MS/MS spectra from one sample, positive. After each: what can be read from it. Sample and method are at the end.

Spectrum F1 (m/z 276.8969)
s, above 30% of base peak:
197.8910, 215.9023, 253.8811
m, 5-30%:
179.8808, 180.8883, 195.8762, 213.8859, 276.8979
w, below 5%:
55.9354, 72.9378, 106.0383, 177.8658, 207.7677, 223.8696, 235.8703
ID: Likely inorganic or metal-containing ion. (p = 0.80). Eluted at 0.0 min.

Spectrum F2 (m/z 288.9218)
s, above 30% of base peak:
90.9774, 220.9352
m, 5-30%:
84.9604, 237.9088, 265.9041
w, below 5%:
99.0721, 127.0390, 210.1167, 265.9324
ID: Likely inorganic or metal-containing ion. (p = 0.80). Eluted at 0.2 min.

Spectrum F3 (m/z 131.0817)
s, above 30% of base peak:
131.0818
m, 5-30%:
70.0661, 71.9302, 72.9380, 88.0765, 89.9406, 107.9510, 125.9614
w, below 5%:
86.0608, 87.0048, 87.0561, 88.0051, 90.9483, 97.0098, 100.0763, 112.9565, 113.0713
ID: Losses from the precursor: HNCO to 88.0765. Tentative composition C5H11N2O2+. The call may need more than this one scan. Eluted at 0.2 min.

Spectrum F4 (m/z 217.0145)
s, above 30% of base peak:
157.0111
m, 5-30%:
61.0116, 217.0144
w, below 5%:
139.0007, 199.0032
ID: Tentative composition C6H10NaO5S+. The call may need more than this one scan. (p = 0.67). Eluted at 0.8 min.

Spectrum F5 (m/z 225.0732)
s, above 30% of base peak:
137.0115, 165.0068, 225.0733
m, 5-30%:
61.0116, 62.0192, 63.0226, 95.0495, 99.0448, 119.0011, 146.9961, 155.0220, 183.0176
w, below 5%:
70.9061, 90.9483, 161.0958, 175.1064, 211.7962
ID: Low-mass fragments fit 99.0448 C5H7O2+, 95.0495 C6H7O+. Eluted at 1.4 min.

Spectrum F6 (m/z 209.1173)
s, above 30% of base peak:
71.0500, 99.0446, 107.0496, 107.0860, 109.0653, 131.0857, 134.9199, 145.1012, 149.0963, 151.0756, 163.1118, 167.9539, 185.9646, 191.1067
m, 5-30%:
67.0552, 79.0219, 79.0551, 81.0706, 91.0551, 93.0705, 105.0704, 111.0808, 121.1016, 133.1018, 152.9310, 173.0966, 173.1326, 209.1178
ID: Losses from the precursor: H2O to 191.1067, CH2O2 to 163.1118, C2H4O2 to 149.0963, CH2O2 + H2O to 145.1012. Fragment formulas: 149.0963 C10H13O+, 99.0446 C5H7O2+. Composition C12H17O3+; not identified further. (p = 0.99). Eluted at 2.0 min.

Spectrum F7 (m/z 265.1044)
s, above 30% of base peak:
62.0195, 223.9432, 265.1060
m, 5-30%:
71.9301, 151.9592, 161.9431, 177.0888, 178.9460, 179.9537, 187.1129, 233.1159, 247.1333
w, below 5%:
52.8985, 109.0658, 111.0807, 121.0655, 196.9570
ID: Tentative composition C12H18NaO5+. This ion alone may not settle the call. Much of the strong signal is not assigned to this ion. Eluted at 2.0 min.

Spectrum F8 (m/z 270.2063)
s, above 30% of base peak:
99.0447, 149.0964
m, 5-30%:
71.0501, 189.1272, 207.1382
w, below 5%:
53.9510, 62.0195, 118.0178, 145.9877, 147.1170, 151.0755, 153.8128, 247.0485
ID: Main product ions: 207.1382 C13H19O2+, 99.0447 C5H7O2+. Tentative composition C15H28NO3+. (p = 0.60). Eluted at 2.1 min.

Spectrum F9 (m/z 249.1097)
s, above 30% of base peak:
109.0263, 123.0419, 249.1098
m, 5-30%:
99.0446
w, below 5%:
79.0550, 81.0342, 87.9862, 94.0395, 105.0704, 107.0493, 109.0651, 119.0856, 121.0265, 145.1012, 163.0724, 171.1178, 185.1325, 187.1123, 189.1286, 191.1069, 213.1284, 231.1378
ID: Fragments: 191.1069 C12H15O2+, 123.0419 C5H8NaO2+, 121.0265 C5H6NaO2+, 109.0263 C4H6NaO2+, 99.0446 C5H7O2+. Tentative composition C12H18NaO4+. (p = 0.53). Eluted at 2.2 min.

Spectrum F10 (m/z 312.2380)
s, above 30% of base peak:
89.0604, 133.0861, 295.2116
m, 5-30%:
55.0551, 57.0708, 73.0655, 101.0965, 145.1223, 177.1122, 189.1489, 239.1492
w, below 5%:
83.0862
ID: Losses from the precursor: NH3 to 295.2116. Assigned ions: 295.2116 C14H31O6+, 145.1223 C8H17O2+, 133.0861 C6H13O3+, 89.0604 C4H9O2+. Likely 2-[2-[2-[2-(2-butoxyethoxy)ethoxy]ethoxy]ethoxy]ethanol, CCCCOCCOCCOCCOCCOCCO (C14H30O6, [M+NH4]+). Class: Organooxygen compounds. (p = 0.73). Eluted at 2.2 min.
Possible structures for C14H30O6 [M+NH4]+ (probability): 2-[2-[2-[2-(2-butoxyethoxy)ethoxy]ethoxy]ethoxy]ethanol, CCCCOCCOCCOCCOCCOCCO 73% | none of these 27%

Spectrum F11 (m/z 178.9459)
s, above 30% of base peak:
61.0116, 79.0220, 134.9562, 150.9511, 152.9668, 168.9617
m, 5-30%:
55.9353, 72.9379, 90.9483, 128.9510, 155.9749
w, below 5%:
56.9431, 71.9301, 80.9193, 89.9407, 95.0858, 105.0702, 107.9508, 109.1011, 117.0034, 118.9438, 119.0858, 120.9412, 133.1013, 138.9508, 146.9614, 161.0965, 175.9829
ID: Likely inorganic or metal-containing ion. (p = 0.80). Eluted at 2.3 min.

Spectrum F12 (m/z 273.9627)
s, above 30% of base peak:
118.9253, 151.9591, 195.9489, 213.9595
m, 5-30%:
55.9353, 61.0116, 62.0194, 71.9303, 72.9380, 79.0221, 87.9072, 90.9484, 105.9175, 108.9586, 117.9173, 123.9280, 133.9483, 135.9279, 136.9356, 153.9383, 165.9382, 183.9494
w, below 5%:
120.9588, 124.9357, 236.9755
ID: Likely inorganic or metal-containing ion. (p = 0.80). Eluted at 2.4 min.

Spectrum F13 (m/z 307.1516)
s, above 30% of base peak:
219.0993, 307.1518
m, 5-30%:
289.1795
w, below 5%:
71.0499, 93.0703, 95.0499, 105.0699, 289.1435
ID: C15H24NaO5+; most likely C15H24O5 as [M+Na]+. No structure assigned. (p = 0.76). Eluted at 2.5 min.

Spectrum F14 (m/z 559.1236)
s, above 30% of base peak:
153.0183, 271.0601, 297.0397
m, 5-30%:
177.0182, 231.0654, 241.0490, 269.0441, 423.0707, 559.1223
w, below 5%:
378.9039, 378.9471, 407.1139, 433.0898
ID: Assigned ions: 297.0397 C16H9O6+, 153.0183 C7H5O4+. Likely Garcinia biflavonoid 1, O=C1c2c(O)cc(O)c(C3C(=O)c4c(O)cc(O)cc4OC3c3ccc(O)cc3)c2OC(c2ccc(O)cc2)C1O or a close isomer (C30H22O11, [M+H]+). (p = 0.74). Eluted at 2.5 min.
Possible structures for C30H22O11 [M+H]+ (probability): Garcinia biflavonoid 1, O=C1c2c(O)cc(O)c(C3C(=O)c4c(O)cc(O)cc4OC3c3ccc(O)cc3)c2OC(c2ccc(O)cc2)C1O 27% | O=C1CC(c2ccc(O)c(O)c2)Oc2c1c(O)cc(O)c2C1C(=O)c2c(O)cc(O)cc2OC1c1ccc(O)cc1 16% | O=C1c2c(O)cc(O)cc2OC(c2ccc(O)cc2)C1c1c(O)cc2c(c1O)C(=O)C(O)(Cc1ccc(O)cc1)O2 4% | O=C(C(O)=Cc1ccc(O)cc1)c1c(O)cc(O)c(C2C(=O)c3c(O)cc(O)cc3OC2c2ccc(O)cc2)c1O 3% | none of these 50%

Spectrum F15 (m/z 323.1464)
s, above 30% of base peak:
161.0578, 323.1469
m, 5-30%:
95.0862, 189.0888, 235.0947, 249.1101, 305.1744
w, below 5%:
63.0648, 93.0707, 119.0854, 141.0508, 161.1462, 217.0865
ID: Assigned ions: 249.1101 C12H18NaO4+, 235.0947 C11H16NaO4+, 161.0578 C8H10NaO2+, 95.0862 C7H11+. Tentative composition C15H24NaO6+. (p = 0.74). Eluted at 2.5 min.

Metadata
Organism or sample type: Euonymus indicus
Mass spectrometer: Q Exactive
Sample: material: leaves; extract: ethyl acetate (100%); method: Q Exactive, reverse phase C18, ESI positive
Study: sdiv ecometabolomics toydataset
Accession: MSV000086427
